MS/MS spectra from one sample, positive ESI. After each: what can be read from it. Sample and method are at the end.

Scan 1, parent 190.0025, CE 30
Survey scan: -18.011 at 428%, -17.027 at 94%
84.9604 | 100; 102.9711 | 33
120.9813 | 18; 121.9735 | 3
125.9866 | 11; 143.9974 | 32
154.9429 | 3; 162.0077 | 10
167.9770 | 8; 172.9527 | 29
Likely inorganic or metal-containing ion. Retention time: 4.8 min.

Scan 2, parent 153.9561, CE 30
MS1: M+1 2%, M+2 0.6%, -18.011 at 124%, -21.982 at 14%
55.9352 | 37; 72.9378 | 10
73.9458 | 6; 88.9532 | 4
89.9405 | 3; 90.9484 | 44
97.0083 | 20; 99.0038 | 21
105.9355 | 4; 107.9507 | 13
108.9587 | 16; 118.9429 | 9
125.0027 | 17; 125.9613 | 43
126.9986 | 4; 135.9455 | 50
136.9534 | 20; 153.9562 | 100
Likely inorganic or metal-containing ion. Retention time: 4.8 min.

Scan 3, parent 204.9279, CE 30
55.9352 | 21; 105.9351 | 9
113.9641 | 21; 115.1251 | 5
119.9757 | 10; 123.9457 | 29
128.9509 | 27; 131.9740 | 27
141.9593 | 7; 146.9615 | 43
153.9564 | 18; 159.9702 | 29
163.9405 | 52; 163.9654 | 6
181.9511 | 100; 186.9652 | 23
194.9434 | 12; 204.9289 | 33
Likely inorganic or metal-containing ion. The spectrum may be mixed. Retention time: 4.8 min.

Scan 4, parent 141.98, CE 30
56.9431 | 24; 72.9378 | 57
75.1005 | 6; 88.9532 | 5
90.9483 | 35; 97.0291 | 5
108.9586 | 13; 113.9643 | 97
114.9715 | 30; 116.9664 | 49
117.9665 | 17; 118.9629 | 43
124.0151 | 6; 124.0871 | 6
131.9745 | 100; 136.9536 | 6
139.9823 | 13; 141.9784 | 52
Likely inorganic or metal-containing ion. The spectrum may be mixed. Retention time: 4.9 min.

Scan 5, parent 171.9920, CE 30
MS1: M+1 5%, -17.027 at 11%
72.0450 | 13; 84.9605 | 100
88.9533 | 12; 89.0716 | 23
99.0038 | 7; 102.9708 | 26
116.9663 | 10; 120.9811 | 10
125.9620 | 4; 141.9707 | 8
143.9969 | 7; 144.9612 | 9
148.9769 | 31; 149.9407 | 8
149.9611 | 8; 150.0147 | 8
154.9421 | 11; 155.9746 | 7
Likely inorganic or metal-containing ion. Retention time: 4.9 min.

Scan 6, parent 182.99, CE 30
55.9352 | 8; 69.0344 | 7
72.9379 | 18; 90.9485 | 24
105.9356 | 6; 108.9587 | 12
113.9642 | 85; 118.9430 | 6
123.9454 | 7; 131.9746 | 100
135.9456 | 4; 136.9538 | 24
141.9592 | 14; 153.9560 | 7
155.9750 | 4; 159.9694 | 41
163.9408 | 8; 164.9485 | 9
Likely inorganic or metal-containing ion. Retention time: 4.9 min.

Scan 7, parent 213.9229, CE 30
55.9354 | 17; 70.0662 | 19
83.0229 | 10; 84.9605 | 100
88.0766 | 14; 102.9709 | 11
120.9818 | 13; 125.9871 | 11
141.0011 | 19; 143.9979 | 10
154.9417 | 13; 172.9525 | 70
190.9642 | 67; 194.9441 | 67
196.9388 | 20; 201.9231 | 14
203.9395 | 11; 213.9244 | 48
Likely inorganic or metal-containing ion. Retention time: 4.9 min.

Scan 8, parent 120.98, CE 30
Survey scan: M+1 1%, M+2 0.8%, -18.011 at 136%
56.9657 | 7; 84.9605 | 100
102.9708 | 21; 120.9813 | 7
Likely inorganic or metal-containing ion. Retention time: 4.9 min.

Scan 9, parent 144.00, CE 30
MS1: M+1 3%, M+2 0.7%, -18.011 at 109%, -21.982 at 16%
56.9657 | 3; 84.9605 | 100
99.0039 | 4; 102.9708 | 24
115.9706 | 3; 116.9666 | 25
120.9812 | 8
Likely inorganic or metal-containing ion. Retention time: 4.9 min.

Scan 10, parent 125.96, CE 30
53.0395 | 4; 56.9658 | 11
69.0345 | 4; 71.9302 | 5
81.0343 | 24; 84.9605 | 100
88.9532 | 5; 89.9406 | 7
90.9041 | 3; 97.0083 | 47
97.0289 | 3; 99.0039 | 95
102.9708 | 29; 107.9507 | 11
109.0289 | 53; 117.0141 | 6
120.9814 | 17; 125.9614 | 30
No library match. No formula scored well. The spectrum may be mixed. Retention time: 4.9 min.

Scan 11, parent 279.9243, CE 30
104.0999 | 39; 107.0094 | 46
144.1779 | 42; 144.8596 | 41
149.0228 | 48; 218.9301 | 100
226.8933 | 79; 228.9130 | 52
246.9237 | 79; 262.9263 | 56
Likely inorganic or metal-containing ion. Retention time: 4.9 min.

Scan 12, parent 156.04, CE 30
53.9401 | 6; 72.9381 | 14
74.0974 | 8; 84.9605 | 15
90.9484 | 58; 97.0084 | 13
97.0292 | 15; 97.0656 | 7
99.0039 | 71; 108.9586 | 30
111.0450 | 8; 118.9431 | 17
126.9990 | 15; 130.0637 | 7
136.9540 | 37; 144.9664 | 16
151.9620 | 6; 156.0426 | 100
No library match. No formula scored well. Retention time: 4.9 min.

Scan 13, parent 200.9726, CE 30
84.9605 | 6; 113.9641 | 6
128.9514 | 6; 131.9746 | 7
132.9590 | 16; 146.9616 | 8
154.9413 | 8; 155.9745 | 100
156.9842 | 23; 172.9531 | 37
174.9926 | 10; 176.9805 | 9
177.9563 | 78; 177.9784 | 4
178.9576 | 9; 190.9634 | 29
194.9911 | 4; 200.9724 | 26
Likely inorganic or metal-containing ion. Retention time: 4.9 min.

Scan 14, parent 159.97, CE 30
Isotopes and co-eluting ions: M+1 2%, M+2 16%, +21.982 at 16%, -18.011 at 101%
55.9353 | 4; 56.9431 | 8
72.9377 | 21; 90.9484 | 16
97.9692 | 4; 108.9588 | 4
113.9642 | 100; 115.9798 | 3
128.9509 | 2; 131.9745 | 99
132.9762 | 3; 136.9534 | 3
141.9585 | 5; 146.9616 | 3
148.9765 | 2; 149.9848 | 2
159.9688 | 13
Likely inorganic or metal-containing ion. Retention time: 4.9 min.

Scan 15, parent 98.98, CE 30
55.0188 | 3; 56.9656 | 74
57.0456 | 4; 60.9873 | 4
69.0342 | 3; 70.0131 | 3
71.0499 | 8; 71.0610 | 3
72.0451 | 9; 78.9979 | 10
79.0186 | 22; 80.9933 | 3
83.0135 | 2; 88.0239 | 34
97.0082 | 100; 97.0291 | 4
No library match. No formula scored well. Retention time: 4.9 min.

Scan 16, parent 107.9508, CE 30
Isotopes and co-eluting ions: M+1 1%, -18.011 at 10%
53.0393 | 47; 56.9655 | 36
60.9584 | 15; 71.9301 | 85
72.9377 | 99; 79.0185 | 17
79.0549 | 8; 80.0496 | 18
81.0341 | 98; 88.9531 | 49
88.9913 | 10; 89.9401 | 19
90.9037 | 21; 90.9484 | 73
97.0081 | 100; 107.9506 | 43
Probably not a sample metabolite as such: iron adduct ion, FeH4O3+. Retention time: 4.9 min.

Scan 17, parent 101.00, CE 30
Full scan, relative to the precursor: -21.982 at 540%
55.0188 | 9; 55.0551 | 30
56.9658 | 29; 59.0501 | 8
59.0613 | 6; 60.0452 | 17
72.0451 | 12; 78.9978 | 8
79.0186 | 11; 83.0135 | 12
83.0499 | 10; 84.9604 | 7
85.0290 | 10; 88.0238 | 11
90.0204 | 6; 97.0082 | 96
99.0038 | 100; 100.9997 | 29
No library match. No formula scored well. Retention time: 4.9 min.

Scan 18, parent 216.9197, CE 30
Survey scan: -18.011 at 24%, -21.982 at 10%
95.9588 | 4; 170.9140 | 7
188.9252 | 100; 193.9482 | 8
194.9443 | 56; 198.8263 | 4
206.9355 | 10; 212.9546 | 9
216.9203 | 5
Likely inorganic or metal-containing ion. Retention time: 4.9 min.

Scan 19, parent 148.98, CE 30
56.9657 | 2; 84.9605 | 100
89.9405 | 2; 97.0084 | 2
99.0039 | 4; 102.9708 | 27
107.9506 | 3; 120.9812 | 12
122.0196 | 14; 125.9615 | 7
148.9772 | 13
Likely inorganic or metal-containing ion. Retention time: 4.9 min.

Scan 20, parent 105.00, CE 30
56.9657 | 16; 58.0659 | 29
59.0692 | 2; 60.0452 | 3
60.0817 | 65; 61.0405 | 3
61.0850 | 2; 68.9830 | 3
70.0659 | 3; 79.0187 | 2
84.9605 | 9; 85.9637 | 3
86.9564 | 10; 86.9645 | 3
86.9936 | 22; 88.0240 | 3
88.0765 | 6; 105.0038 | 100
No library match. No formula scored well. Retention time: 4.9 min.

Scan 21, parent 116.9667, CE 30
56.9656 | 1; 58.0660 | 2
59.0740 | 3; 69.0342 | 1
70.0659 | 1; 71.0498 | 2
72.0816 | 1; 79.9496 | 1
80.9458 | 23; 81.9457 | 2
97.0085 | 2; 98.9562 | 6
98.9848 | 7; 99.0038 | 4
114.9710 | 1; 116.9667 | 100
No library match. No formula scored well. Retention time: 5.0 min.

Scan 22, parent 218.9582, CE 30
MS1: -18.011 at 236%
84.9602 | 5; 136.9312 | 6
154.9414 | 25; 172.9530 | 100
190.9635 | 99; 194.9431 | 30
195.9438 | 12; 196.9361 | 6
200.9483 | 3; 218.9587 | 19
Likely inorganic or metal-containing ion. Retention time: 5.0 min.

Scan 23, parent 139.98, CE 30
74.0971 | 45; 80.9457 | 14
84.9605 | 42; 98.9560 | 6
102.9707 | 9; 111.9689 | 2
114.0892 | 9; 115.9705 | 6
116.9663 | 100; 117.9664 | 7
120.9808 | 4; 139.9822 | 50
Likely inorganic or metal-containing ion. The spectrum may be mixed. Retention time: 5.0 min.

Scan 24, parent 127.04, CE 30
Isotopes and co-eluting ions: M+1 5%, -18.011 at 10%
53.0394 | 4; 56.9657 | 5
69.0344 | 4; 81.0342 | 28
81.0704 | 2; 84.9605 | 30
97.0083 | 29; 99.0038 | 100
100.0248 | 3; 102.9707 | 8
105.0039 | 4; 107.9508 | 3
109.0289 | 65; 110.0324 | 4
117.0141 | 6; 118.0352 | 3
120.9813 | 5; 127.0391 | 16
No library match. No formula scored well. Fragments with one fitting formula: 81.0342 C5H5O+. Retention time: 5.0 min.

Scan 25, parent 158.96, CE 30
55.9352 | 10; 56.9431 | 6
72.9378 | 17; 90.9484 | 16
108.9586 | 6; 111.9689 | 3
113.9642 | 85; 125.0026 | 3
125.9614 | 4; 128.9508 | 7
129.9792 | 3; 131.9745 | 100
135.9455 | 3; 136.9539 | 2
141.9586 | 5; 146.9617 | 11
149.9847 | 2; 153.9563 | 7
Likely inorganic or metal-containing ion. Retention time: 5.0 min.

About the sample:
Species: Zea mays
Mass spectrometer: Thermo Q Exactive Orbitrap
Study design: Maize plants were grown under different temperature regimes (normal, hot day, hot day and hot night). Developing kernels were sampled at several days after pollination.
Time: 16 days after pollination
Method: positive mode
Material: Maize kernel
Treatment: control temperature (normal day / normal night)
Run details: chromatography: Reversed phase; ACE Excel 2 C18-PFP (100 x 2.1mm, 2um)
Dataset: 2014 Biotron Experiment Metabolites
